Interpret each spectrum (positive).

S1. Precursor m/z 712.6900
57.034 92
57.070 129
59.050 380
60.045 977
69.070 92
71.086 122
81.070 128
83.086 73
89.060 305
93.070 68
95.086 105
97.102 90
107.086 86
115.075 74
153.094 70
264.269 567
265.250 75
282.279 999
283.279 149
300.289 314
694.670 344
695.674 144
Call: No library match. Formula: undetermined. By mass alone: 107.086 C8H11+, 97.102 C7H13+, 95.086 C7H11+, 93.070 C7H9+, 89.060 C4H9O2+, 83.086 C6H11+, 81.070 C6H9+, 71.086 C5H11+, 69.070 C5H9+, 60.045 C2H6NO+, 59.050 C3H7O+, 57.070 C4H9+, 57.034 C3H5O+. RT = 5.9 min

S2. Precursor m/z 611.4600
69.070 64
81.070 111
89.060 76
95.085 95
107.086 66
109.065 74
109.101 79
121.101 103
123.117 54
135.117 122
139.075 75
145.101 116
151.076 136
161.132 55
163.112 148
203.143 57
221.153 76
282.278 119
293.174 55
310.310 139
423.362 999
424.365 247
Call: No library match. Formula: undetermined. By mass alone: 161.132 C12H17+, 145.101 C11H13+, 135.117 C10H15+, 123.117 C9H15+, 121.101 C9H13+, 109.101 C8H13+, 107.086 C8H11+, 95.085 C7H11+, 89.060 C4H9O2+, 81.070 C6H9+, 69.070 C5H9+. RT = 5.9 min

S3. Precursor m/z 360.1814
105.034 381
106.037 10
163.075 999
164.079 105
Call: [M+NH4]+ of C20H22O5; best candidate, uncertain: Di(propylene glycol) dibenzoate, CC(COCC(C)OC(=O)c1ccccc1)OC(=O)c1ccccc1. Likely class: Benzene and substituted derivatives. (p = 0.63). RT = 5.9 min.
Structure candidates for C20H22O5 [M+NH4]+, most likely first: Di(propylene glycol) dibenzoate, CC(COCC(C)OC(=O)c1ccccc1)OC(=O)c1ccccc1, p=0.63; 2-(2-benzoyloxypropoxy)propyl benzoate, CC(COC(=O)c1ccccc1)OCC(C)OC(=O)c1ccccc1, p=0.14; 2-(1-benzoyloxypropan-2-yloxy)propyl benzoate, CC(COC(=O)c1ccccc1)OC(C)COC(=O)c1ccccc1, p=0.06; 3-(3-benzoyloxypropoxy)propyl benzoate, O=C(OCCCOCCCOC(=O)c1ccccc1)c1ccccc1, p=0.04; none of these, p=0.13
Fragment ions: 163.075 = C10H11O2+; 105.034 = C7H5O+

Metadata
Source: Homo sapiens
MS platform: Q Exactive
This injection: extract: ethanol-water (9:1); time: day 2; method: C18 reverse phase, positive ESI, Q Exactive; material: arm skin swab
Keywords: SEED, untargeted metabolomics, fecal
Repository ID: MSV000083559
